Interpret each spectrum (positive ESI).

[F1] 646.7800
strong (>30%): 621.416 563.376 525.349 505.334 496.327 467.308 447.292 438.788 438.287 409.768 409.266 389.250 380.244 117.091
By mass alone: 117.091 C6H13O2+. No confident formula. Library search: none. It comes off at 514 s.

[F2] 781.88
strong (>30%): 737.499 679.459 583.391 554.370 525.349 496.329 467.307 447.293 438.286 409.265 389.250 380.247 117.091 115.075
By mass alone: 117.091 C6H13O2+, 115.075 C6H11O2+. No confident formula. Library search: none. It comes off at 582 s.

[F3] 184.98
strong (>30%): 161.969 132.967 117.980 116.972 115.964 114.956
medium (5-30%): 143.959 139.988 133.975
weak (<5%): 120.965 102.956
Likely inorganic or metal-containing ion. Estimated probability 0.80. It comes off at 500 s.

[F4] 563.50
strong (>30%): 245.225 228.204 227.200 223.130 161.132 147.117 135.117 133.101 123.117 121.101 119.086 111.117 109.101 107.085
By mass alone: 161.132 C12H17+, 147.117 C11H15+, 135.117 C10H15+, 133.101 C10H13+, 123.117 C9H15+, 119.086 C9H11+, 111.117 C8H15+, 109.101 C8H13+, 107.085 C8H11+. No confident formula. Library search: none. It comes off at 512 s.

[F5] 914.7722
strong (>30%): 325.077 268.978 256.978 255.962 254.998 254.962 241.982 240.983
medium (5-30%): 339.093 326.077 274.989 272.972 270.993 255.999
Tentative composition C57H102NO7+. What was isolated is the M+2 isotope of that ion. It comes off at 681 s.

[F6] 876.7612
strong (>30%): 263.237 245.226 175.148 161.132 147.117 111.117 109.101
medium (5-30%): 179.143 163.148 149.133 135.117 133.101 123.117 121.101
By mass alone: 163.148 C12H19+, 161.132 C12H17+, 149.133 C11H17+, 147.117 C11H15+, 135.117 C10H15+, 133.101 C10H13+, 123.117 C9H15+, 111.117 C8H15+, 109.101 C8H13+. No confident formula. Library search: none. It comes off at 582 s.

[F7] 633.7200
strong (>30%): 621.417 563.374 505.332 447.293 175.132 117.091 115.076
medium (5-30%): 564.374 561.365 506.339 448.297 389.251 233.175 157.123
By mass alone: 117.091 C6H13O2+, 115.076 C6H11O2+. No confident formula. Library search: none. It comes off at 635 s.

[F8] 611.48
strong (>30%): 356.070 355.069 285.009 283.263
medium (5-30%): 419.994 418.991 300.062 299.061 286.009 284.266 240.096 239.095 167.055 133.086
By mass alone: 133.086 C6H13O3+. No confident formula. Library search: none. It comes off at 525 s.

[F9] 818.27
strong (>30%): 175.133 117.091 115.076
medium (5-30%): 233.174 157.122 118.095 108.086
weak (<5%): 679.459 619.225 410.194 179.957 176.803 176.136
By mass alone: 157.122 C9H17O2+, 117.091 C6H13O2+, 115.076 C6H11O2+. No confident formula. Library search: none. It comes off at 605 s.

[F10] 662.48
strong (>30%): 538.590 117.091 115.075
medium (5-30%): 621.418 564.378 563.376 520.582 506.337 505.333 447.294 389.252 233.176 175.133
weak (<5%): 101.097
By mass alone: 117.091 C6H13O2+, 115.075 C6H11O2+. No confident formula. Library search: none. It comes off at 673 s.

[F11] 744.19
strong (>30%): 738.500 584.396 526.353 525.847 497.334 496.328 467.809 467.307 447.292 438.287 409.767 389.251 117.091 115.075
By mass alone: 117.091 C6H13O2+, 115.075 C6H11O2+. No confident formula. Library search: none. It comes off at 560 s.

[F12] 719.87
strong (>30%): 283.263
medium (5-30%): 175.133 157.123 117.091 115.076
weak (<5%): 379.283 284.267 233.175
By mass alone: 157.123 C9H17O2+, 117.091 C6H13O2+, 115.076 C6H11O2+. No confident formula. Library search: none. It comes off at 538 s.

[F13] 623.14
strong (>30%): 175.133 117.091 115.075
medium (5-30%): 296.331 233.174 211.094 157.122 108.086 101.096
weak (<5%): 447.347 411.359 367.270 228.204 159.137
By mass alone: 157.122 C9H17O2+, 117.091 C6H13O2+, 115.075 C6H11O2+, 101.096 C6H13O+. No confident formula. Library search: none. It comes off at 507 s.

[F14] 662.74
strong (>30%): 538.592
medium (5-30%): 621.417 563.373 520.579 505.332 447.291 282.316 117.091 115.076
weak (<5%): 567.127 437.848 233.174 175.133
By mass alone: 117.091 C6H13O2+, 115.076 C6H11O2+. No confident formula. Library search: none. It comes off at 667 s.

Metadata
The study covers: Homo sapiens, Felis catus
Mass spectrometer: qExactive
Method: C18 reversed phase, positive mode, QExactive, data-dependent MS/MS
Extract: 70% methanol swab extract
Title: Fermentation Festival Samples GNPS
Tags: Fermentation
MassIVE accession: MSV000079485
